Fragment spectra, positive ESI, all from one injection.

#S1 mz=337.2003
43.0175 133 C2H3O+
43.0535 143 C3H7+
55.0538 279 C4H7+
57.0325 277 C3H5O+
57.0686 197 C4H9+
67.0547 270 C5H7+
69.0333 221 C4H5O+
69.0683 295 C5H9+
71.0478 183 C4H7O+
79.0528 380 C6H7+
81.0683 321 C6H9+
83.0886 137
85.0639 441 C5H9O+
91.0577 145
93.0720 212
95.0838 154
109.0655 231 C7H9O+
111.0779 343
127.0730 240
133.1037 226
149.0983 999
153.0953 121
Which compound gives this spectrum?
Likely formula C19H28O5 ([M+H]+, ion C19H29O5+). Confidence 0.92. Eluted at 30 s.

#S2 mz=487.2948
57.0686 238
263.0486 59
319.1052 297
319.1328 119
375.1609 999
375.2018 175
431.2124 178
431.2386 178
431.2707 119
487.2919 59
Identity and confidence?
Tentative composition C29H41O6+. The selected precursor is its M+2 isotope peak. The spectrum may be mixed. Eluted at 25 s.

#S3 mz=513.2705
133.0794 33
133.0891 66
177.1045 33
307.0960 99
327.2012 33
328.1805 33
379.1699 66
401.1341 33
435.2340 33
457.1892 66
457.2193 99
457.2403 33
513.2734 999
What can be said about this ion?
Ion formula C28H43NaO5P+; adduct and structure open. Another ion of the same compound would help confirm this. Eluted at 20 s.

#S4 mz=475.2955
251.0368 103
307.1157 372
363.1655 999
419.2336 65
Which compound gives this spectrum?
Ion formula C28H44O4P+; adduct and structure open. A better scan would help confirm this. Much of the strong signal is not assigned to this ion. Eluted at 23 s.

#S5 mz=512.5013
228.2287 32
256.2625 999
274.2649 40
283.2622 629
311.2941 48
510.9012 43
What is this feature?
Ranked ion formulas (unconfirmed): C32H66NO3+ (score 0.74, explains 85%). Assuming C32H66NO3+: main product ions: 311.2941 C20H39O2+, 283.2622 C18H35O2+, 256.2625 C16H34NO+. Eluted at 29 s.

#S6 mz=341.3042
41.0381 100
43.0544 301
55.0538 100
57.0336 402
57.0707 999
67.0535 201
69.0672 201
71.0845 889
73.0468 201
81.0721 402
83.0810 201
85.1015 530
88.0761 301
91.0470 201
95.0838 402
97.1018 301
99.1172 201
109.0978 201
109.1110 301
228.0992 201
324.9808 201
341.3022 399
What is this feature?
Low-mass fragments fit 99.1172 C7H15+, 97.1018 C7H13+, 88.0761 C4H10NO+, 85.1015 C6H13+, 71.0845 C5H11+, 57.0707 C4H9+, 57.0336 C3H5O+, 55.0538 C4H7+, 43.0544 C3H7+, 41.0381 C3H5+. Eluted at 29 s.

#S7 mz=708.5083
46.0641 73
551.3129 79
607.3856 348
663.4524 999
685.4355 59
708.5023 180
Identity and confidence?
Ranked ion formulas (unconfirmed): C40H70NO9+ (score 0.08, explains 77%). Neutral losses: C2H7N to 663.4524. Low-mass fragments fit 46.0641 C2H8N+. Eluted at 27 s.

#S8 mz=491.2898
41.0381 354 C3H5+
57.0707 177 C4H9+
149.0915 354
267.0337 177
267.0498 177
323.0862 177
323.1039 531 C16H20O5P+
375.1555 177
379.1644 999 C20H28O5P+
435.2281 881 C24H36O5P+
491.2830 354
What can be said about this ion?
Likely formula C28H43O5P ([M+H]+, ion C28H44O5P+). A better scan would help confirm this. Confidence 0.91. Eluted at 25 s.

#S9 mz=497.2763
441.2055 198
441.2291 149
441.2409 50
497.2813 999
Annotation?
Ion formula C28H43NaO4P+; adduct and structure open. Another ion of the same compound would help confirm this. Eluted at 23 s.

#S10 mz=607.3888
439.2007 43 C26H32O4P+
495.2654 832 C30H40O4P+
551.3327 999 C34H48O4P+
607.3960 245 C38H56O4P+ (precursor)
Which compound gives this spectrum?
Tentative composition C38H56O4P+. Confidence 0.70. Eluted at 27 s.
Possible structures for C38H55O4P [M+H]+ (probability): CC(C)(C)c1ccc(OP(=O)(Oc2ccc(C(C)(C)C)cc2C(C)(C)C)Oc2ccc(C(C)(C)C)cc2C(C)(C)C)cc1 (in silico) (14%) | none of these (86%)

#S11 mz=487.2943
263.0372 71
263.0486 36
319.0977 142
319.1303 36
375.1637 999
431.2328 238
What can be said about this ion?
Ion formula C29H44O4P+; adduct and structure open. A better scan would help confirm this. Much of the strong signal is not assigned to this ion. Eluted at 25 s.

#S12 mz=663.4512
495.2747 130
551.3294 586 C34H48O4P+
607.3890 999 C38H56O4P+
663.4524 513 C42H64O4P+ (precursor)
Best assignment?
[M+H]+ of C42H63O4P; best candidate, uncertain: Tris(2,4-di-tert-butylphenyl)phosphate, CC(C)(C)c1ccc(OP(=O)(Oc2ccc(C(C)(C)C)cc2C(C)(C)C)Oc2ccc(C(C)(C)C)cc2C(C)(C)C)c(C(C)(C)C)c1. Likely class: Organic phosphoric acids and derivatives. Confidence 0.67. Eluted at 31 s.
Possible structures for C42H63O4P [M+H]+ (probability): Tris(2,4-di-tert-butylphenyl)phosphate, CC(C)(C)c1ccc(OP(=O)(Oc2ccc(C(C)(C)C)cc2C(C)(C)C)Oc2ccc(C(C)(C)C)cc2C(C)(C)C)c(C(C)(C)C)c1 (67%) | CC(C)(C)c1cc(OP(=O)(Oc2ccc(C(C)(C)C)cc2C(C)(C)C)Oc2ccc(C(C)(C)C)cc2C(C)(C)C)cc(C(C)(C)C)c1 (4%) | none of these (29%)

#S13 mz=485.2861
91.0523 52
133.1005 999 C10H13+
Annotation?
[M+H]+ of C29H40O6, probably CCCc1ccc(C2OC(C(O)CO)C3OC(c4ccc(CCC)cc4)OC(CCC)C3O2)cc1. Likely class: Benzene and substituted derivatives. Confidence 0.86. Eluted at 29 s.
Possible structures for C29H40O6 [M+H]+ (probability): CCCc1ccc(C2OC(C(O)CO)C3OC(c4ccc(CCC)cc4)OC(CCC)C3O2)cc1 (86%) | none of these (14%)

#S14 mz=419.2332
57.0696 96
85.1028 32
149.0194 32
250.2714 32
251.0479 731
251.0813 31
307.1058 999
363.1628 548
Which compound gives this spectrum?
Tentative composition C24H36O4P+. Possibly formed in the source. Much of the strong signal is not assigned to this ion. Eluted at 23 s.

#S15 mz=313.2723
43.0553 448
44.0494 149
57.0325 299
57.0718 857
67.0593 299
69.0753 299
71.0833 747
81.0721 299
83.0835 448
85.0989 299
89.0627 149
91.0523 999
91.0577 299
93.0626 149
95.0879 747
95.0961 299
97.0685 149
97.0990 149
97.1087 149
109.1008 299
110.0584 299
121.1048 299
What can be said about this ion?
Tentative composition C19H37O3+. Much of the strong signal is not assigned to this ion. Eluted at 29 s.

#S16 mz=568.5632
87.0453 106 C4H7O2+
283.2504 263
283.2646 703 C18H35O2+
284.2967 855 C18H38NO+
311.2916 484 C20H39O2+
312.3288 901 C20H42NO+
495.2935 106
512.2393 106
540.5339 999 C34H70NO3+
566.8023 106
566.8425 106
Annotation?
Ion formula C36H74NO3+; adduct and structure open. Likely class: Fatty Acyls. A better scan would help confirm this. Confidence 0.97. Eluted at 30 s.

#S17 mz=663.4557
495.2622 179 C30H40O4P+
551.3261 779 C34H48O4P+
607.3925 999 C38H56O4P+
663.4524 643 C42H64O4P+ (precursor)
What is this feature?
[M+H]+ of C42H63O4P, probably Tris(2,4-di-tert-butylphenyl)phosphate, CC(C)(C)c1ccc(OP(=O)(Oc2ccc(C(C)(C)C)cc2C(C)(C)C)Oc2ccc(C(C)(C)C)cc2C(C)(C)C)c(C(C)(C)C)c1. Likely class: Organic phosphoric acids and derivatives. Confidence 0.78. Eluted at 27 s.
Possible structures for C42H63O4P [M+H]+ (probability): Tris(2,4-di-tert-butylphenyl)phosphate, CC(C)(C)c1ccc(OP(=O)(Oc2ccc(C(C)(C)C)cc2C(C)(C)C)Oc2ccc(C(C)(C)C)cc2C(C)(C)C)c(C(C)(C)C)c1 (78%) | none of these (22%)

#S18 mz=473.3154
305.1291 112 C17H22O3P+
361.1919 999 C21H30O3P+
417.2506 246
473.3198 40 C29H46O3P+ (precursor)
Identity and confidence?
Tentative composition C29H46O3P+. Likely class: Benzene and substituted derivatives. Confidence 0.72. Eluted at 27 s.
Possible structures for C29H45O3P [M+H]+ (probability): CC(C)(C)c1ccc(OP(C)(=O)Oc2ccc(C(C)(C)C)cc2C(C)(C)C)c(C(C)(C)C)c1 (30%) | bis(2,4-ditert-butylphenyl) methyl phosphite, COP(Oc1ccc(C(C)(C)C)cc1C(C)(C)C)Oc1ccc(C(C)(C)C)cc1C(C)(C)C (11%) | Cc1cc(C(C)(C)C)c(OP(O)Oc2ccc(C(C)(C)C)cc2C(C)(C)C)c(C(C)(C)C)c1 (4%) | Cc1cc(C(C)(C)C)cc(C(C)(C)C)c1OP(O)Oc1ccc(C(C)(C)C)cc1C(C)(C)C (3%) | none of these (52%)

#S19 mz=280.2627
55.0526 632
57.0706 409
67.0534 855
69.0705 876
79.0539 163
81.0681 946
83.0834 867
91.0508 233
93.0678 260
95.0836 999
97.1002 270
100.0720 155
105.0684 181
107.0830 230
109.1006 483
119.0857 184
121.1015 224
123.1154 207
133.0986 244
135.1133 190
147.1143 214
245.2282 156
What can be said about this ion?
Ion formula C18H34NO+; adduct and structure open. Much of the strong signal is not assigned to this ion. Eluted at 32 s.

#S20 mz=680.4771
495.2591 46
551.3195 186
607.3787 543
663.4487 999 C42H64O4P+
Which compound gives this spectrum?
[M+NH4]+ of C42H63O4P; best candidate, uncertain: Tris(2,4-di-tert-butylphenyl)phosphate, CC(C)(C)c1ccc(OP(=O)(Oc2ccc(C(C)(C)C)cc2C(C)(C)C)Oc2ccc(C(C)(C)C)cc2C(C)(C)C)c(C(C)(C)C)c1. Likely class: Organic phosphoric acids and derivatives. Confidence 0.67. Eluted at 27 s.
Possible structures for C42H63O4P [M+NH4]+ (probability): Tris(2,4-di-tert-butylphenyl)phosphate, CC(C)(C)c1ccc(OP(=O)(Oc2ccc(C(C)(C)C)cc2C(C)(C)C)Oc2ccc(C(C)(C)C)cc2C(C)(C)C)c(C(C)(C)C)c1 (67%) | tris(3,5-ditert-butylphenyl) phosphate, CC(C)(C)c1cc(OP(=O)(Oc2cc(C(C)(C)C)cc(C(C)(C)C)c2)Oc2cc(C(C)(C)C)cc(C(C)(C)C)c2)cc(C(C)(C)C)c1 (4%) | none of these (29%)

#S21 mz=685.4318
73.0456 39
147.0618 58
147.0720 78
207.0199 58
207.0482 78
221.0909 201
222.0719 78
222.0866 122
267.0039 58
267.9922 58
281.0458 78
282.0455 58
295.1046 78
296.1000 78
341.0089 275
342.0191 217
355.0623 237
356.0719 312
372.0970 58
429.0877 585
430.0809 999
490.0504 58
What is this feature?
Tentative composition C42H63NaO4P+. Another ion of the same compound would help confirm this. The spectrum may be mixed. Eluted at 28 s.

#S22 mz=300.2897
57.0686 46 C4H9+
62.0595 47 C2H8NO+
86.0595 126 C4H8NO+
100.0764 281 C5H10NO+
282.2768 999 C18H36NO+
300.2882 127 C18H38NO2+ (precursor)
What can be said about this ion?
A weak lead: SPB 18:1;O2, C18H37NO2, [M+H]+. Confidence 0.57. Eluted at 32 s.

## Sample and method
Organism or sample type: Homo sapiens
Acquired on: ABI Sciex 6600 TripleTOF
Study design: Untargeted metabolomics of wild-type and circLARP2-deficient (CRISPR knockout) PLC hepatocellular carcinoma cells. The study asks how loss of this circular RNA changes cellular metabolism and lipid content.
Run details: strain: PLC/PRF/5 (PLC) hepatocellular carcinoma cell line; genotype: circLARP2 knockout; material: Cultured cells; chromatography: HILIC; ACQUITY UPLC BEH Amide (100 x 2.1mm,1.7um)
Dataset: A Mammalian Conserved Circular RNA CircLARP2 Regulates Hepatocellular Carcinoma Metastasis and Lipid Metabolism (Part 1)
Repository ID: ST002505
